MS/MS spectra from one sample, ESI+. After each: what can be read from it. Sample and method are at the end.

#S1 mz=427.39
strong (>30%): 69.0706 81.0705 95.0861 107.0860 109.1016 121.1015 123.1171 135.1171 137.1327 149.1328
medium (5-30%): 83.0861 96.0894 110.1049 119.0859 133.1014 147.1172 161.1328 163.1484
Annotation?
By mass alone: 163.1484 C12H19+, 161.1328 C12H17+, 149.1328 C11H17+, 147.1172 C11H15+, 137.1327 C10H17+, 135.1171 C10H15+, 123.1171 C9H15+, 119.0859 C9H11+, 109.1016 C8H13+, 107.0860 C8H11+, 95.0861 C7H11+, 83.0861 C6H11+, 81.0705 C6H9+. No confident formula. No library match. RT = 7.6 min

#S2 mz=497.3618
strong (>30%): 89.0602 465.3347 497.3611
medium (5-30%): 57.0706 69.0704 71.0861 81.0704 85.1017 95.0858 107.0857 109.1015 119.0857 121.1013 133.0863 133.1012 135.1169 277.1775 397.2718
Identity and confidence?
By mass alone: 135.1169 C10H15+, 119.0857 C9H11+, 109.1015 C8H13+, 107.0857 C8H11+, 95.0858 C7H11+, 89.0602 C4H9O2+, 85.1017 C6H13+, 81.0704 C6H9+, 71.0861 C5H11+, 69.0704 C5H9+. Commonly read as 89.0602 (polyethylene glycol unit), though other structures fit. No confident formula. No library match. RT = 7.6 min

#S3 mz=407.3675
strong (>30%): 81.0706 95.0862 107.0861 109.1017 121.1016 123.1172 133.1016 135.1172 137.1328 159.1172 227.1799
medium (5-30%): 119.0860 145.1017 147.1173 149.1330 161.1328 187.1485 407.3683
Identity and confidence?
By mass alone: 161.1328 C12H17+, 159.1172 C12H15+, 149.1330 C11H17+, 147.1173 C11H15+, 145.1017 C11H13+, 137.1328 C10H17+, 135.1172 C10H15+, 123.1172 C9H15+, 119.0860 C9H11+, 109.1017 C8H13+, 107.0861 C8H11+, 95.0862 C7H11+. No confident formula. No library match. RT = 7.6 min

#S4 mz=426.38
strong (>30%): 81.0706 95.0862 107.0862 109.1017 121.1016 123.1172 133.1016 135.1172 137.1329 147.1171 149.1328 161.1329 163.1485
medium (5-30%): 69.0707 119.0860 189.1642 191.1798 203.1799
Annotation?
By mass alone: 163.1485 C12H19+, 161.1329 C12H17+, 149.1328 C11H17+, 147.1171 C11H15+, 137.1329 C10H17+, 135.1172 C10H15+, 123.1172 C9H15+, 119.0860 C9H11+, 109.1017 C8H13+, 107.0862 C8H11+, 95.0862 C7H11+. No confident formula. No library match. RT = 7.6 min

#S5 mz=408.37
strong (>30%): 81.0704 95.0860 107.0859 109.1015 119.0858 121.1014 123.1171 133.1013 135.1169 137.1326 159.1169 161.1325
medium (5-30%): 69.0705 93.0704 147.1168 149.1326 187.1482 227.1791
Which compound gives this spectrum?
Composition C30H47+; not identified further. The selected precursor is its M+1 isotope peak. (p = 0.90). RT = 7.6 min

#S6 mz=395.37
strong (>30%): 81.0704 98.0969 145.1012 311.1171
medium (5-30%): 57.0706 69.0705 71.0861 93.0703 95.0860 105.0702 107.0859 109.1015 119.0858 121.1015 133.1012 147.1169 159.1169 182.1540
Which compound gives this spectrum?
By mass alone: 159.1169 C12H15+, 147.1169 C11H15+, 145.1012 C11H13+, 119.0858 C9H11+, 109.1015 C8H13+, 107.0859 C8H11+, 105.0702 C8H9+, 98.0969 C6H12N+, 95.0860 C7H11+, 93.0703 C7H9+, 81.0704 C6H9+, 71.0861 C5H11+. No confident formula. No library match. RT = 7.6 min

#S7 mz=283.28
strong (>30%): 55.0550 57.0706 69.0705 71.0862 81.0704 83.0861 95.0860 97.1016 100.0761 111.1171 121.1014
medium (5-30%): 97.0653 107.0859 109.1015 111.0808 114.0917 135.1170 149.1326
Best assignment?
By mass alone: 83.0861 C6H11+, 81.0704 C6H9+. No confident formula. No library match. RT = 7.6 min

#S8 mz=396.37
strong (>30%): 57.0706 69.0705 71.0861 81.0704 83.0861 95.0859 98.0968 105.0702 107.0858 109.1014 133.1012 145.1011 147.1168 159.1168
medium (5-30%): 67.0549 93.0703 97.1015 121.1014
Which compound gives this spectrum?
By mass alone: 159.1168 C12H15+, 147.1168 C11H15+, 145.1011 C11H13+, 109.1014 C8H13+, 107.0858 C8H11+, 105.0702 C8H9+, 98.0968 C6H12N+, 97.1015 C7H13+, 95.0859 C7H11+, 93.0703 C7H9+, 83.0861 C6H11+, 81.0704 C6H9+, 71.0861 C5H11+, 69.0705 C5H9+. No confident formula. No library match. RT = 7.6 min

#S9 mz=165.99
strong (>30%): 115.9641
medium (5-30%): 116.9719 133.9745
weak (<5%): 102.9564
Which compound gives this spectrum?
Likely inorganic or metal-containing ion. (p = 0.80). RT = 7.6 min

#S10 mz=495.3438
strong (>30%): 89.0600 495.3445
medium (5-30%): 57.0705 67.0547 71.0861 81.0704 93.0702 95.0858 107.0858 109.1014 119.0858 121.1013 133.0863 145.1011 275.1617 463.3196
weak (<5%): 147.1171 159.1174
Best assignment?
By mass alone: 159.1174 C12H15+, 147.1171 C11H15+, 145.1011 C11H13+, 119.0858 C9H11+, 109.1014 C8H13+, 107.0858 C8H11+, 95.0858 C7H11+, 93.0702 C7H9+, 89.0600 C4H9O2+, 81.0704 C6H9+, 71.0861 C5H11+, 67.0547 C5H7+. Commonly read as 89.0600 (polyethylene glycol unit), though other structures fit. No confident formula. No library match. RT = 7.6 min

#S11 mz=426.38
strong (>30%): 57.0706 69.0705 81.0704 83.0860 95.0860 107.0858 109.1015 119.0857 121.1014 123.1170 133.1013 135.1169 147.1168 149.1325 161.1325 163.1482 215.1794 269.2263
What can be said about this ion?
By mass alone: 163.1482 C12H19+, 161.1325 C12H17+, 149.1325 C11H17+, 147.1168 C11H15+, 135.1169 C10H15+, 123.1170 C9H15+, 119.0857 C9H11+, 109.1015 C8H13+, 107.0858 C8H11+, 95.0860 C7H11+, 83.0860 C6H11+, 81.0704 C6H9+. No confident formula. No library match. RT = 7.6 min

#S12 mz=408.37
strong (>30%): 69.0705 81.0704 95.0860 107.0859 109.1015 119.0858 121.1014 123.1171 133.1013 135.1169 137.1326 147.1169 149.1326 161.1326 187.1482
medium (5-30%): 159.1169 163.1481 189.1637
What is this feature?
Best ion formula, uncertain: C30H47+. The selected precursor is its M+1 isotope peak. (p = 0.86). RT = 7.6 min

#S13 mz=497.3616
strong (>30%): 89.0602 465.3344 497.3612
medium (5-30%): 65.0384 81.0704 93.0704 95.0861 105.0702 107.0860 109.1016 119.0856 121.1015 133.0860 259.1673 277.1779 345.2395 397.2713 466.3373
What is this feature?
By mass alone: 119.0856 C9H11+, 109.1016 C8H13+, 107.0860 C8H11+, 105.0702 C8H9+, 95.0861 C7H11+, 93.0704 C7H9+, 89.0602 C4H9O2+, 81.0704 C6H9+, 65.0384 C5H5+. Commonly read as 89.0602 (polyethylene glycol unit), though other structures fit. No confident formula. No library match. RT = 7.6 min

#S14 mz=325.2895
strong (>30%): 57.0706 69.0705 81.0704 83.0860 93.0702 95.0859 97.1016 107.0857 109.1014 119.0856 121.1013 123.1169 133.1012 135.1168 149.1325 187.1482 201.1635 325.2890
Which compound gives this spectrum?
By mass alone: 149.1325 C11H17+, 135.1168 C10H15+, 123.1169 C9H15+, 119.0856 C9H11+, 109.1014 C8H13+, 107.0857 C8H11+, 97.1016 C7H13+, 95.0859 C7H11+, 93.0702 C7H9+, 83.0860 C6H11+, 81.0704 C6H9+, 69.0705 C5H9+. No confident formula. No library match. RT = 7.6 min

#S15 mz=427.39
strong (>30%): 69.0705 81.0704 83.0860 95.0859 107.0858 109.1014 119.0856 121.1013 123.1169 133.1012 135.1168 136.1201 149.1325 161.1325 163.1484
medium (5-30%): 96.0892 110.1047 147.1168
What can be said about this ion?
By mass alone: 163.1484 C12H19+, 161.1325 C12H17+, 149.1325 C11H17+, 147.1168 C11H15+, 135.1168 C10H15+, 123.1169 C9H15+, 119.0856 C9H11+, 109.1014 C8H13+, 107.0858 C8H11+, 95.0859 C7H11+, 83.0860 C6H11+, 81.0704 C6H9+, 69.0705 C5H9+. No confident formula. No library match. RT = 7.6 min

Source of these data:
Species: Euphorbiaceae
Mass spectrometer: Q-Exactive Plus
Study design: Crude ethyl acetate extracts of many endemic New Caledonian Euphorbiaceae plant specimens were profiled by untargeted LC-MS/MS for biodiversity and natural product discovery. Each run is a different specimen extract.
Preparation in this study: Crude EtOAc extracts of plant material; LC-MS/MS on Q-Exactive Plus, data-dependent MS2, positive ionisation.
Extract: ethyl acetate
Material: plant crude extract
Setting: New Caledonia
Method: Q-Exactive Plus, ddMS2, positive mode
Title: New Caledonian Euphorbiaceae part2
MassIVE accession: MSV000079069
